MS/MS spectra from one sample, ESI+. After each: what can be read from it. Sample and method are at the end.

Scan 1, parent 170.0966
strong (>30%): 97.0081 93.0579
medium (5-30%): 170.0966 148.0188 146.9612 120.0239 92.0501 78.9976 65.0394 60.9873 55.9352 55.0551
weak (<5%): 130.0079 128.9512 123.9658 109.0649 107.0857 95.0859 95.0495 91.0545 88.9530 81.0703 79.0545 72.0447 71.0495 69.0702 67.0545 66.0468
Composition C12H12N+; not identified further. Eluted at 275 s.

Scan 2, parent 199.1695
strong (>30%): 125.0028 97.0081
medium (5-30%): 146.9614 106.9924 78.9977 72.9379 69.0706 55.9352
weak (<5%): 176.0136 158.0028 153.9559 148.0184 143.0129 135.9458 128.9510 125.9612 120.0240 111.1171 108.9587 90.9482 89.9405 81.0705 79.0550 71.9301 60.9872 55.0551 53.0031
Best ion formula, uncertain: C12H23O2+. This ion alone may not settle the call. Much of the strong signal is not assigned to this ion. Eluted at 275 s.

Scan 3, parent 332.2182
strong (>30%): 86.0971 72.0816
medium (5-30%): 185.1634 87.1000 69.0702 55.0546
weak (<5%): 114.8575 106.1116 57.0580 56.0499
Best ion formula, uncertain: C15H30N3O5+. (p = 0.74). Eluted at 277 s.
Structure candidates for C15H29N3O5 [M+H]+, most likely first: 27% Leu-Val-Thr, CC(C)CC(N)C(=O)NC(C(=O)NC(C(=O)O)C(C)O)C(C)C; 4% Ile-Thr-Val, CCC(C)C(N)C(=O)NC(C(=O)NC(C(=O)O)C(C)C)C(C)O; 3% Ile-Val-Thr, CCC(C)C(N)C(=O)NC(C(=O)NC(C(=O)O)C(C)O)C(C)C; 66% not listed
Peak formulas, by exact mass: 55.0546 C4H7+; 69.0702 C5H9+; 72.0816 C4H10N+; 86.0971 C5H12N+

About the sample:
MS platform: Thermo-Fisher Q-Orbitrap MS/MS
Study design: Non-targeted UHPLC-Q-Exactive screening of pyrrolizidine alkaloids in Chinese medicinal plants. Runs are plant extracts.
Preparation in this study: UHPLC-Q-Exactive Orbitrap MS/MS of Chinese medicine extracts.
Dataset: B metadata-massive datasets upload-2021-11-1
